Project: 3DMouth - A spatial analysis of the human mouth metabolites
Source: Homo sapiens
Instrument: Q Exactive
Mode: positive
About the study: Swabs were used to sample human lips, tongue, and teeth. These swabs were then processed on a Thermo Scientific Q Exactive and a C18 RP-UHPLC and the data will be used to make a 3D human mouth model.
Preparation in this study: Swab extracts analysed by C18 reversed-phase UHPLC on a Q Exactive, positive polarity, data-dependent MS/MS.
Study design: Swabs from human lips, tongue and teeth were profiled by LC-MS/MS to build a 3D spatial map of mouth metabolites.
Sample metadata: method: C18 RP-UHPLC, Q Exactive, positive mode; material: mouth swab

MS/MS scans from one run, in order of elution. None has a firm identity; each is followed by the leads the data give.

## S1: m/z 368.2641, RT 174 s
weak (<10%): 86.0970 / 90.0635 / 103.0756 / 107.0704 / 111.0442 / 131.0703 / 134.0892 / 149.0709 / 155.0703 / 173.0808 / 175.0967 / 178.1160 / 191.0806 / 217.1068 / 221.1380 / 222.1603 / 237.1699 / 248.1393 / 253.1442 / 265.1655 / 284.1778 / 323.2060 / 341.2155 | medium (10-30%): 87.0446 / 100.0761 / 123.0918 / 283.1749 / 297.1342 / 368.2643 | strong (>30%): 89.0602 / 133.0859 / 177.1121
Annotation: Ion formula probably C17H38NO7+. This ion alone may not settle the call.
Fragment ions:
368.2643: C17H38NO7+ precursor
323.2060: C15H31O7+ (loss of C2H7N)
283.1749: C12H27O7+ (loss of C5H11N)
177.1121: C8H17O4+
131.0703: C6H11O3+
100.0761: C5H10NO+
89.0602: C4H9O2+
87.0446: C4H7O2+
86.0970: C5H12N+

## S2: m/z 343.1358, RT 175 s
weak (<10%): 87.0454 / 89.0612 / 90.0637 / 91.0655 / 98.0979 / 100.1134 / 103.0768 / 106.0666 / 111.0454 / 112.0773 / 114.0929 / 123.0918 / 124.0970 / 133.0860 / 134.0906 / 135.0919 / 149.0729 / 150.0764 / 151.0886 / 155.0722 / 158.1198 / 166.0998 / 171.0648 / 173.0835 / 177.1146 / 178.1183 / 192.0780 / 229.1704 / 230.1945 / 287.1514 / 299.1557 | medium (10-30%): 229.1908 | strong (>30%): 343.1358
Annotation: Low-mass fragments fit 135.0919 C8H11N2+, 123.0918 C7H11N2+. No confident formula. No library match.

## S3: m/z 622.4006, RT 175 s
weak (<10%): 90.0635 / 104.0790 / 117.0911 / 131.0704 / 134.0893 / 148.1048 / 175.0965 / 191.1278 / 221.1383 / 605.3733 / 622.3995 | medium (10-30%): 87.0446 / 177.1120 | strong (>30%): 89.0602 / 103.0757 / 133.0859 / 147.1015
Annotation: Tentatively COCCOCCOCCOCCOCCOCCOCCOCCOCCOCCOCCOCCOCCO (C27H56O14, [M+NH4]+). Likely class: Organooxygen compounds.
Fragment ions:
622.3995: C27H60NO14+ precursor
605.3733: C27H57O14+ (loss of NH3)
177.1120: C8H17O4+
147.1015: C7H15O3+
131.0704: C6H11O3+
117.0911: C6H13O2+
103.0757: C5H11O2+
89.0602: C4H9O2+
87.0446: C4H7O2+
Ranked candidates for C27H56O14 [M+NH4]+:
0.65 COCCOCCOCCOCCOCCOCCOCCOCCOCCOCCOCCOCCOCCO
0.35 other

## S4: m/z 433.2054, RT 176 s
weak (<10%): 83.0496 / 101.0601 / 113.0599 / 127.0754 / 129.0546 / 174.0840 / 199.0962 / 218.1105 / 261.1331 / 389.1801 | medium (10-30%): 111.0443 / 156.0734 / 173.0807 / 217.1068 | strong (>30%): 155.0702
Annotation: Tentatively 1,4,7,14,17,20-hexaoxacyclohexacosane-8,13,21,26-tetrone, O=C1CCCCC(=O)OCCOCCOC(=O)CCCCC(=O)OCCOCCO1 (C20H32O10, [M+H]+). Likely class: Carboxylic acids and derivatives.
Fragment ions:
389.1801: C18H29O9+ (loss of C2H4O)
217.1068: C10H17O5+
173.0807: C8H13O4+
129.0546: C6H9O3+
127.0754: C7H11O2+
111.0443: C6H7O2+
83.0496: C5H7O+
Ranked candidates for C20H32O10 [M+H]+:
0.67 1,4,7,14,17,20-hexaoxacyclohexacosane-8,13,21,26-tetrone, O=C1CCCCC(=O)OCCOCCOC(=O)CCCCC(=O)OCCOCCO1
0.33 other

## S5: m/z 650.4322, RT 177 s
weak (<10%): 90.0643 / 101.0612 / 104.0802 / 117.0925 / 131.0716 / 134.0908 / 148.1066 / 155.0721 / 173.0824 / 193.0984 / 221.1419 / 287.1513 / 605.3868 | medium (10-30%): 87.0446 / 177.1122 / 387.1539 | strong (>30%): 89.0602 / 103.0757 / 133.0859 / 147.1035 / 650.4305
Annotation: Likely formula C29H60O14 ([M+NH4]+, ion C29H64NO14+). Likely class: Organooxygen compounds.
Fragment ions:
650.4305: C29H64NO14+ precursor
177.1122: C8H17O4+
103.0757: C5H11O2+
89.0602: C4H9O2+
87.0446: C4H7O2+
Ranked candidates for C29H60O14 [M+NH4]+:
0.30 CCOCCOCCOCCOCCOCCOCCOCCOCCOCCOCCOCCOCCOCCOC
0.70 other

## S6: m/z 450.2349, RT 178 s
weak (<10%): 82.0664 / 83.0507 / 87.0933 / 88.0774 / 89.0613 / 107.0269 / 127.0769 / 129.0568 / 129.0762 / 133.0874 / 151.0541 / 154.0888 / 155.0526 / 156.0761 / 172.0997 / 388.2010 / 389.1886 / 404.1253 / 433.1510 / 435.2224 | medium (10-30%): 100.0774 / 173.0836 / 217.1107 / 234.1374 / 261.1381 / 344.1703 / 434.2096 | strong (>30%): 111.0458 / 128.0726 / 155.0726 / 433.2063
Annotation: The ion is C20H36NO10+. This ion alone may not settle the call.
Fragment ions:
433.2063: C20H33O10+ (loss of NH3)
344.1703: C16H26NO7+
217.1107: C13H15NO2+•
173.0836: C11H11NO+•
151.0541: C12H7+

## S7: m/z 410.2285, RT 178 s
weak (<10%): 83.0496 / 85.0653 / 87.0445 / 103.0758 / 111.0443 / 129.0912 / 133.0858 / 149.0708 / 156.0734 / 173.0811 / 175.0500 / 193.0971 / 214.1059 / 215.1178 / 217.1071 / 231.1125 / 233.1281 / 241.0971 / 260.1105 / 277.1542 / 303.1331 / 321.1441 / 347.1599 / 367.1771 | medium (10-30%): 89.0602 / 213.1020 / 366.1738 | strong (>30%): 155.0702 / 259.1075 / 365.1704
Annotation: Ion formula probably C20H32N3O6+.
Fragment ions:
365.1704: C18H25N2O6+ (loss of C2H7N)
347.1599: C18H23N2O5+ (loss of C2H9NO)
321.1441: C16H21N2O5+ (loss of C4H11NO)
277.1542: C15H21N2O3+
231.1125: C13H15N2O2+
217.1071: C10H17O5+
215.1178: C13H15N2O+
213.1020: C13H13N2O+
193.0971: C10H13N2O2+
175.0500: C9H7N2O2+
173.0811: C8H13O4+
149.0708: C8H9N2O+
111.0443: C6H7O2+
89.0602: C4H9O2+
87.0445: C4H7O2+

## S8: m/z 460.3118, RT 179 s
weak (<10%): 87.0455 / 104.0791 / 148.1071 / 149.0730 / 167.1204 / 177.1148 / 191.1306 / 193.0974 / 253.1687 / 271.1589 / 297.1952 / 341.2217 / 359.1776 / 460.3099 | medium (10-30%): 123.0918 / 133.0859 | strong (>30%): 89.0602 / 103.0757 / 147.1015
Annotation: Tentatively COCCOCCOCCOCCOCCOCCOCCOCCOCCOC (C20H42O10, [M+NH4]+). Likely class: Organooxygen compounds.
Fragment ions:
460.3099: C20H46NO10+ precursor
147.1015: C7H15O3+
103.0757: C5H11O2+
89.0602: C4H9O2+
Ranked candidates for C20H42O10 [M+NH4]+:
0.66 COCCOCCOCCOCCOCCOCCOCCOCCOCCOC
0.34 other

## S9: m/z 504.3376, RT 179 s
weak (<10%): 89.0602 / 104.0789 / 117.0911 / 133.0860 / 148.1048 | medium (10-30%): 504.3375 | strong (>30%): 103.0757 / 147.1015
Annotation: Tentatively COCCOCCOCCOCCOCCOCCOCCOCCOCCOCCOC (C22H46O11, [M+NH4]+). Likely class: Organooxygen compounds.
Fragment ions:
504.3375: C22H50NO11+ precursor
147.1015: C7H15O3+
103.0757: C5H11O2+
89.0602: C4H9O2+
Ranked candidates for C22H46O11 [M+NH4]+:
0.61 COCCOCCOCCOCCOCCOCCOCCOCCOCCOCCOC
0.39 other

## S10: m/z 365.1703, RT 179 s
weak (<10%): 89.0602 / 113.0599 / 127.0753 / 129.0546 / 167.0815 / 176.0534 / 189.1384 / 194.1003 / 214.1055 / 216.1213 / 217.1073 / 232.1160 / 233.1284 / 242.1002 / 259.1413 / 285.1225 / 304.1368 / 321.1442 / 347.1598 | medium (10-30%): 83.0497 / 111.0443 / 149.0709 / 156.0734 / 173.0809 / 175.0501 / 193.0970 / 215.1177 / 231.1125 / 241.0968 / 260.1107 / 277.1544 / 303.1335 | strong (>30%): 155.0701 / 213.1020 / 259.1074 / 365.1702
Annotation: Likely formula C18H24N2O6 ([M+H]+, ion C18H25N2O6+).
Fragment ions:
365.1702: C18H25N2O6+ precursor
347.1598: C18H23N2O5+ (loss of H2O)
321.1442: C16H21N2O5+ (loss of C2H4O)
303.1335: C16H19N2O4+ (loss of C2H6O2)
277.1544: C15H21N2O3+ (loss of C3H4O3)
259.1074: C14H15N2O3+
233.1284: C13H17N2O2+
231.1125: C13H15N2O2+
217.1073: C10H17O5+
215.1177: C13H15N2O+
213.1020: C13H13N2O+
193.0970: C10H13N2O2+
175.0501: C9H7N2O2+
173.0809: C8H13O4+
149.0709: C8H9N2O+
129.0546: C6H9O3+
127.0753: C7H11O2+
111.0443: C6H7O2+
83.0497: C5H7O+

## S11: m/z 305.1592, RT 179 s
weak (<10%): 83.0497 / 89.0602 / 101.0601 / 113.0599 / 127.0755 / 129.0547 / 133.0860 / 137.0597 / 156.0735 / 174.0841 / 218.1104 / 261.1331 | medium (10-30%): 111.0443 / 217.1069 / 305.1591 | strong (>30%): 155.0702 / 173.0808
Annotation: Likely formula C14H24O7 ([M+H]+, ion C14H25O7+).
Fragment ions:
305.1591: C14H25O7+ precursor
261.1331: C12H21O6+ (loss of C2H4O)
217.1069: C10H17O5+ (loss of C4H8O2)
173.0808: C8H13O4+
129.0547: C6H9O3+
127.0755: C7H11O2+
111.0443: C6H7O2+
101.0601: C5H9O2+
89.0602: C4H9O2+
83.0497: C5H7O+
Ranked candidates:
0.37 1,4,7,10,13-pentaoxacyclononadecane-14,19-dione, O=C1CCCCC(=O)OCCOCCOCCOCCO1 as [M+H]+
0.08 bis[2-(2-hydroxyethoxy)ethyl] hexanedioate, O=C(CCCCC(=O)OCCOCCO)OCCOCCO as [M+H-H2O]+
0.55 other

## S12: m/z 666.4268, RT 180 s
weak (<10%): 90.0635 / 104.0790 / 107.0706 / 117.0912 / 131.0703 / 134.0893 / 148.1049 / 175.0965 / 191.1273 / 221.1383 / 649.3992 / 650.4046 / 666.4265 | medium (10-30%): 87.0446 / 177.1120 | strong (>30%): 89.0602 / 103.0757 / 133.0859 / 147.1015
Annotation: Likely COCCOCCOCCOCCOCCOCCOCCOCCOCCOCCOCCOCCOCCOCCO (C29H60O15, [M+NH4]+). Likely class: Organooxygen compounds.
Fragment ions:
666.4265: C29H64NO15+ precursor
649.3992: C29H61O15+ (loss of NH3)
177.1120: C8H17O4+
147.1015: C7H15O3+
131.0703: C6H11O3+
117.0912: C6H13O2+
103.0757: C5H11O2+
89.0602: C4H9O2+
87.0446: C4H7O2+
Ranked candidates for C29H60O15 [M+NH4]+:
0.72 COCCOCCOCCOCCOCCOCCOCCOCCOCCOCCOCCOCCOCCOCCO
0.28 other

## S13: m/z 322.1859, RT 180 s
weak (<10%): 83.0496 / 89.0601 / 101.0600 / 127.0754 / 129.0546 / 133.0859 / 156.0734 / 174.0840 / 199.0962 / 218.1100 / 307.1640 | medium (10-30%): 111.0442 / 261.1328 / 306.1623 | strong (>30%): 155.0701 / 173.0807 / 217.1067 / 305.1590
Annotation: Tentatively 1,4,7,10,13-pentaoxacyclononadecane-14,19-dione, O=C1CCCCC(=O)OCCOCCOCCOCCO1 (C14H24O7, [M+NH4]+).
Fragment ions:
305.1590: C14H25O7+ (loss of NH3)
261.1328: C12H21O6+ (loss of C2H7NO)
217.1067: C10H17O5+
173.0807: C8H13O4+
129.0546: C6H9O3+
111.0442: C6H7O2+
89.0601: C4H9O2+
Ranked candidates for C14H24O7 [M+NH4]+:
0.52 1,4,7,10,13-pentaoxacyclononadecane-14,19-dione, O=C1CCCCC(=O)OCCOCCOCCOCCO1
0.48 other

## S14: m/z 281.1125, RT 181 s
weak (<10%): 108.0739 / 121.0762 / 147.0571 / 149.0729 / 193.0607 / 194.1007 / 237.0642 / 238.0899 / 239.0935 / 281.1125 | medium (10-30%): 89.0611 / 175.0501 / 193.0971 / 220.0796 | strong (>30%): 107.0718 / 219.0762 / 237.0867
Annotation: Ion formula probably C13H17N2O5+. A better scan would help confirm this.
Fragment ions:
281.1125: C13H17N2O5+ precursor
237.0867: C11H13N2O4+ (loss of C2H4O)
219.0762: C11H11N2O3+ (loss of C2H6O2)
193.0971: C10H13N2O2+ (loss of C3H4O3)
193.0607: C9H9N2O3+ (loss of C4H8O2)
175.0501: C9H7N2O2+
Ranked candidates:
0.24 Cc1ccc(NC(=O)OCCO)cc1NC(=O)OCCO as [M+H-H2O]+
0.03 C=COC(=O)Nc1cc(NC(=O)OCCO)ccc1C as [M+H]+ (in silico)
0.73 other

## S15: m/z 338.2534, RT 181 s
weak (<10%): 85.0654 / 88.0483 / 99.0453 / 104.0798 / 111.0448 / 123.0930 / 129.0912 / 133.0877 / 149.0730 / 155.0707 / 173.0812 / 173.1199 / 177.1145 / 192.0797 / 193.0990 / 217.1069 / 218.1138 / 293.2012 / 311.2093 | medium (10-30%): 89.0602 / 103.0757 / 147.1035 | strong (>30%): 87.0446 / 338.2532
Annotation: Ion formula probably C16H36NO6+.
Fragment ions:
338.2532: C16H36NO6+ precursor
173.0812: C8H13O4+
129.0912: C7H13O2+
103.0757: C5H11O2+
89.0602: C4H9O2+
87.0446: C4H7O2+
85.0654: C5H9O+
Ranked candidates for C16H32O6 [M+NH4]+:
0.13 C=CCOCCOCCOCCOCCOCCOC(C)C
0.09 C=CCOCCOCCOCCOCCOCCOCCC (in silico)
0.78 other

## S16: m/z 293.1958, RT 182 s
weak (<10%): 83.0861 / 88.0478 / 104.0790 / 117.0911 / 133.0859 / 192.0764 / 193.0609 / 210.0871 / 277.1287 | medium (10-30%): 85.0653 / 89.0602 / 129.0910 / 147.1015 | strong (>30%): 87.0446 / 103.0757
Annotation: Likely formula C14H28O6 ([M+H]+, ion C14H29O6+).
Fragment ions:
147.1015: C7H15O3+
129.0910: C7H13O2+
103.0757: C5H11O2+
89.0602: C4H9O2+
87.0446: C4H7O2+
85.0653: C5H9O+
Ranked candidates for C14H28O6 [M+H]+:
0.47 C=CCOCCOCCOCCOCCOCCOC
0.03 2,12-dimethyl-1,4,7,10,13,16-hexaoxacyclooctadecane, CC1COCCOCCOCC(C)OCCOCCO1
0.50 other
